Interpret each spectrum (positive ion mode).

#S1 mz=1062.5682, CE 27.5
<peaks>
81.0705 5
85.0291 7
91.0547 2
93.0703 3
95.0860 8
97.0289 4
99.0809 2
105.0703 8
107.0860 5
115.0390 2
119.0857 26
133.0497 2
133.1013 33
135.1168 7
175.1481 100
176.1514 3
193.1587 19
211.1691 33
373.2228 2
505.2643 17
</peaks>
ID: By mass alone: 135.1168 C10H15+, 133.1013 C10H13+, 119.0857 C9H11+, 105.0703 C8H9+, 95.0860 C7H11+, 85.0291 C4H5O2+. No formula scored well. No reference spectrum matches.

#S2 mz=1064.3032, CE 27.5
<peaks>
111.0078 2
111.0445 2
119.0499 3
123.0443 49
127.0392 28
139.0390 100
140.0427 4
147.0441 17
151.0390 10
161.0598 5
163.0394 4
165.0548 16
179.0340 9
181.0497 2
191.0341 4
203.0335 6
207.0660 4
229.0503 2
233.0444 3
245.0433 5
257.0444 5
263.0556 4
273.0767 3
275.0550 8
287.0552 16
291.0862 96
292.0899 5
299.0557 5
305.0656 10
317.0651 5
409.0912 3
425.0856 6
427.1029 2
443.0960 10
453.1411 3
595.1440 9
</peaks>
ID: By mass alone: 139.0390 C7H7O3+, 127.0392 C6H7O3+, 123.0443 C7H7O2+. No formula scored well. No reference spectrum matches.

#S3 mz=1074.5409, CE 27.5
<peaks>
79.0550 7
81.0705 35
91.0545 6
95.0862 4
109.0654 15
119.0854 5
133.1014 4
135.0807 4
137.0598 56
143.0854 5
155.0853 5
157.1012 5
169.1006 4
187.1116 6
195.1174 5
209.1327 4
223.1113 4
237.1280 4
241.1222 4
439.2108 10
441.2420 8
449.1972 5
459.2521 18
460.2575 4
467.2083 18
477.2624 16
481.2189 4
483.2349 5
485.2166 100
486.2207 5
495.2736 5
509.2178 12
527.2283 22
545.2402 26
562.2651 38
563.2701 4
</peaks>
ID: By mass alone: 157.1012 C12H13+, 119.0854 C9H11+, 109.0654 C7H9O+, 91.0545 C7H7+. No formula scored well. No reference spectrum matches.

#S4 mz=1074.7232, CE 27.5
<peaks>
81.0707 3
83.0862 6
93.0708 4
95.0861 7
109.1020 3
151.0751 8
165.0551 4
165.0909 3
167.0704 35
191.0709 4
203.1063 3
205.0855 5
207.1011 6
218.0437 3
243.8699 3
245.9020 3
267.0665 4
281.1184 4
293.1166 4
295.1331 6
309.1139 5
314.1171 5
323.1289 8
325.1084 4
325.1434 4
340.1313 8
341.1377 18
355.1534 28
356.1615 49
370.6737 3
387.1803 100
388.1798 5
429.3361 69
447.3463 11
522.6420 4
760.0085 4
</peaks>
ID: By mass alone: 95.0861 C7H11+, 83.0862 C6H11+. No formula scored well. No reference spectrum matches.

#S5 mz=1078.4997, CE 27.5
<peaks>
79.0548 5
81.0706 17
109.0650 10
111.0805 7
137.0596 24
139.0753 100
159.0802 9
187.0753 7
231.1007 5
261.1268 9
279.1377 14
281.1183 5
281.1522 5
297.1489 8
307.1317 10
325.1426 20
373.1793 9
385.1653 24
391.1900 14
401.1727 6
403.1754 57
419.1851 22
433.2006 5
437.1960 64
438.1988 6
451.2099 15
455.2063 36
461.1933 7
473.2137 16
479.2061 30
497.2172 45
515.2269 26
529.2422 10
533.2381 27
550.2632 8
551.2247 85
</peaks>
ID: By mass alone: 111.0805 C7H11O+, 109.0650 C7H9O+, 79.0548 C6H7+. No formula scored well. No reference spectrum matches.

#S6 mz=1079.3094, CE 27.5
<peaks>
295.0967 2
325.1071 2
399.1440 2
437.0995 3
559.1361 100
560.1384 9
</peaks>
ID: Ion formula probably C45H59O30+. Much of the strong signal is not assigned to this ion.

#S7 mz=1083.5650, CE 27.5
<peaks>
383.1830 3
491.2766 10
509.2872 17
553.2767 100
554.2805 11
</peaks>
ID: Ion formula probably C60H84NaO16+. Much of the strong signal is not assigned to this ion.

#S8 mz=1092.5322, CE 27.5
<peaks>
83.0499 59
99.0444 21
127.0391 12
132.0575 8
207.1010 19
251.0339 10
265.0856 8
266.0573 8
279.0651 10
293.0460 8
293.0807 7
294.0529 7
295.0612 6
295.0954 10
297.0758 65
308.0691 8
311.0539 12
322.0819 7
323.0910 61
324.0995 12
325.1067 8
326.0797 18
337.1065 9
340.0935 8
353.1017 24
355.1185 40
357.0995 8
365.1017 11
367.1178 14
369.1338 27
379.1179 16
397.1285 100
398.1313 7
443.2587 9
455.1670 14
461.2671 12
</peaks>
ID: By mass alone: 127.0391 C6H7O3+, 99.0444 C5H7O2+. No formula scored well. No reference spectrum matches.

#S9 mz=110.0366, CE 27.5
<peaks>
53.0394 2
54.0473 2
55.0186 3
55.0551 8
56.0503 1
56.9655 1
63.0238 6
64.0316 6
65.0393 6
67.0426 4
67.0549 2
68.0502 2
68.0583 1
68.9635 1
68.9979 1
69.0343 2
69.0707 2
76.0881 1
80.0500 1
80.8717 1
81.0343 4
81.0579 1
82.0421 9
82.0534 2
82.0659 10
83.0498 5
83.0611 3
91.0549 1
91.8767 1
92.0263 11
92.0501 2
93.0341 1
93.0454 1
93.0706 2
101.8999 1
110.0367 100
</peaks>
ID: Ion formula probably C2H9NO2P+.

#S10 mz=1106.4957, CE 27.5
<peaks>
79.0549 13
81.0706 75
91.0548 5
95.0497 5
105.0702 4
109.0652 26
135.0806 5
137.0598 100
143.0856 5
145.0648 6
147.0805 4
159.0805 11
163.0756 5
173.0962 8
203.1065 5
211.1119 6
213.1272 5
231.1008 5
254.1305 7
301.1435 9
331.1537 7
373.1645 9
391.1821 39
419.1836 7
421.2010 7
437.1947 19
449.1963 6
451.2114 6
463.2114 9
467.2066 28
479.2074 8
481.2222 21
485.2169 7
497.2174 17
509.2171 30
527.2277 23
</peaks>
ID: By mass alone: 143.0856 C11H11+, 109.0652 C7H9O+. No formula scored well. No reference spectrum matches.

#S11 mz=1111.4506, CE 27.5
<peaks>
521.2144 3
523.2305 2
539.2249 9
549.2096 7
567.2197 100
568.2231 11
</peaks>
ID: Ion formula probably C58H72NaO20+. Much of the strong signal is not assigned to this ion.

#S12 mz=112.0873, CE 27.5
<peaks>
70.0296 18
70.0659 100 [C4H8N+ (CH2N2 lost)]
71.0692 2
95.0246 7
95.0609 2
96.0086 14
</peaks>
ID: Ion formula probably C5H10N3+. The call may need more than this one scan. Confidence 0.66.
Chance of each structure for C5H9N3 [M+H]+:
2,5-dihydropyrrole-1-carboximidamide, N=C(N)N1CC=CC1: 23%
pyrrolidin-2-ylcyanamide, N#CNC1CCCN1: 15%
none of these: 62%

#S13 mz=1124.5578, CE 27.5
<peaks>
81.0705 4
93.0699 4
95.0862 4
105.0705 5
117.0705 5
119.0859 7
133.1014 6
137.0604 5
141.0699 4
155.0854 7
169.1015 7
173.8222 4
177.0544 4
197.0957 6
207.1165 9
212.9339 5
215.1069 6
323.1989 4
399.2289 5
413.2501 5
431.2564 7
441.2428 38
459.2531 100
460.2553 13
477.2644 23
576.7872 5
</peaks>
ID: By mass alone: 169.1015 C13H13+, 155.0854 C12H11+, 137.0604 C8H9O2+, 133.1014 C10H13+, 119.0859 C9H11+, 117.0705 C9H9+. No formula scored well. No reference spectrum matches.

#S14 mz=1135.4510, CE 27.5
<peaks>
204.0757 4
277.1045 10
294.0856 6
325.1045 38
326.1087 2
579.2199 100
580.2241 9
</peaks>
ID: Ion formula probably C60H72NaO20+. Much of the strong signal is not assigned to this ion.

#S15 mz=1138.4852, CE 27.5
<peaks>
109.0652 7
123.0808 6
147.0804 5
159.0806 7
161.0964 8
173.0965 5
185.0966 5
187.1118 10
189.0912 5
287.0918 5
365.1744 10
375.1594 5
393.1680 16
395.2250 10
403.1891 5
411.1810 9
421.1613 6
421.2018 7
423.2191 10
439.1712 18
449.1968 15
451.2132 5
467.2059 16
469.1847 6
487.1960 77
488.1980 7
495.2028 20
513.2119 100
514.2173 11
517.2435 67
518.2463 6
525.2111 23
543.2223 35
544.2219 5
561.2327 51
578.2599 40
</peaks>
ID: By mass alone: 123.0808 C8H11O+, 109.0652 C7H9O+. No formula scored well. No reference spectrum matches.

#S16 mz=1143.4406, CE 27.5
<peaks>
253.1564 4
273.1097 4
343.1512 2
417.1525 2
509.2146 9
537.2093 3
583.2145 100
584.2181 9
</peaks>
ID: Ion formula probably C58H72NaO22+. Much of the strong signal is not assigned to this ion.

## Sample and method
Organism listed for the study: Schisandra chinensis
MS platform: Q Exactive
Data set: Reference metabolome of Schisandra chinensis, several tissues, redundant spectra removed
